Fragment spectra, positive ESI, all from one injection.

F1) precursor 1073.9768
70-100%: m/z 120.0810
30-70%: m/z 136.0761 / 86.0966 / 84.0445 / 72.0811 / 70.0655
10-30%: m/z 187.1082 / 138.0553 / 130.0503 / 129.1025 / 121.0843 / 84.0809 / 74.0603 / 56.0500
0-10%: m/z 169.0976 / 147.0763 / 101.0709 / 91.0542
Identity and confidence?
Low-mass fragments fit 169.0976 C8H13N2O2+, 147.0763 C5H11N2O3+, 138.0553 C7H8NO2+, 136.0761 C8H10NO+, 130.0503 C5H8NO3+, 129.1025 C6H13N2O+, 120.0810 C8H10N+, 101.0709 C4H9N2O+, 91.0542 C7H7+, 86.0966 C5H12N+, 84.0809 C5H10N+, 84.0445 C4H6NO+, 74.0603 C3H8NO+, 72.0811 C4H10N+, 70.0655 C4H8N+, 56.0500 C3H6N+. tR 274 s.

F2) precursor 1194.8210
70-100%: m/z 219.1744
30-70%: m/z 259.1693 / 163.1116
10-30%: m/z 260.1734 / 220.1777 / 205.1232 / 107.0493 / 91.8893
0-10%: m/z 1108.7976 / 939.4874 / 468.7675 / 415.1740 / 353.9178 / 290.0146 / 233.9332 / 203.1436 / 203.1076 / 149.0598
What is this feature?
[M+NH4]+ of C73H108O12; best candidate, uncertain: Antioxidant 1010, CC(C)(C)c1cc(CCC(=O)OCC(COC(=O)CCc2cc(C(C)(C)C)c(O)c(C(C)(C)C)c2)(COC(=O)CCc2cc(C(C)(C)C)c(O)c(C(C)(C)C)c2)COC(=O)CCc2cc(C(C)(C)C)c(O)c(C(C)(C)C)c2)cc(C(C)(C)C)c1O. tR 429 s.
Peaks: m/z 107.0493 C7H7O+ | m/z 149.0598 C9H9O2+ | m/z 163.1116 C11H15O+ | m/z 203.1076 C13H15O2+ | m/z 203.1436 C14H19O+ | m/z 205.1232 C13H17O2+ | m/z 219.1744 C15H23O+ | m/z 259.1693 C17H23O2+ | m/z 290.0146 C9H8NO10+
Ranked candidates for C73H108O12 [M+NH4]+: Antioxidant 1010, CC(C)(C)c1cc(CCC(=O)OCC(COC(=O)CCc2cc(C(C)(C)C)c(O)c(C(C)(C)C)c2)(COC(=O)CCc2cc(C(C)(C)C)c(O)c(C(C)(C)C)c2)COC(=O)CCc2cc(C(C)(C)C)c(O)c(C(C)(C)C)c2)cc(C(C)(C)C)c1O (0.54) | something else (0.46)

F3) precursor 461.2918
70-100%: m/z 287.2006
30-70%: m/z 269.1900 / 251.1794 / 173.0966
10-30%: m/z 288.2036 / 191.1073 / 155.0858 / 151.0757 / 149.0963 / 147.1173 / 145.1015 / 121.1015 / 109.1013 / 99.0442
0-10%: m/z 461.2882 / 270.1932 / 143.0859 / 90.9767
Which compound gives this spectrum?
Tentative composition C27H41O6+. tR 268 s.
Peaks: m/z 99.0442 C5H7O2+ | m/z 109.1013 C8H13+ | m/z 121.1015 C9H13+ | m/z 143.0859 C11H11+ | m/z 145.1015 C11H13+ | m/z 147.1173 C11H15+ | m/z 149.0963 C10H13O+ | m/z 151.0757 C9H11O2+ | m/z 155.0858 C12H11+ | m/z 173.0966 C12H13O+ | m/z 191.1073 C12H15O2+ | m/z 251.1794 C19H23+ | m/z 269.1900 C19H25O+ | m/z 287.2006 C19H27O2+ | m/z 461.2882 C27H41O6+ precursor

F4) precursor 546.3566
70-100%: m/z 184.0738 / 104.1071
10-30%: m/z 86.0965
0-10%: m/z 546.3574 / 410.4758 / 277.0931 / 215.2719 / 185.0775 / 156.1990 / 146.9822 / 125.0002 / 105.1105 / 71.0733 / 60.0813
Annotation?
A weak lead: LPC 20:3, C28H52NO7P, [M+H]+. tR 315 s.
Peaks: m/z 60.0813 C3H10N+ | m/z 86.0965 C5H12N+ | m/z 104.1071 C5H14NO+ | m/z 125.0002 C2H6O4P+ | m/z 184.0738 C5H15NO4P+ | m/z 546.3574 C28H53NO7P+ precursor

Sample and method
Sample origin: Homo sapiens
Instrument: Q Exactive
Study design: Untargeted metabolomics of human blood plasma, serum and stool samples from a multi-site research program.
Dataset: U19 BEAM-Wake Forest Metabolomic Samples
Keywords: Serum, Plasma, Fecal
